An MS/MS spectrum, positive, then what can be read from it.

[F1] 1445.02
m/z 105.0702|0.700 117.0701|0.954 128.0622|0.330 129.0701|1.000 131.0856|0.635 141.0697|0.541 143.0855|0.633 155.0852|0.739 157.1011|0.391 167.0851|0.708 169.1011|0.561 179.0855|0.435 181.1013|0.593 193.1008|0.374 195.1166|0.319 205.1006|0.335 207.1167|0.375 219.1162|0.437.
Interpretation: Low-mass fragments fit 169.1011 C13H13+, 157.1011 C12H13+, 155.0852 C12H11+, 143.0855 C11H11+, 141.0697 C11H9+, 131.0856 C10H11+, 129.0701 C10H9+, 117.0701 C9H9+, 105.0702 C8H9+. Observed at 459 s.

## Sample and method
The study covers: Homo sapiens, Felis catus
Instrument: qExactive
Sample: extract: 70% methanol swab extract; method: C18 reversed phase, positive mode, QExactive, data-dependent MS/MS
Dataset: Fermentation Festival Samples GNPS
Accession: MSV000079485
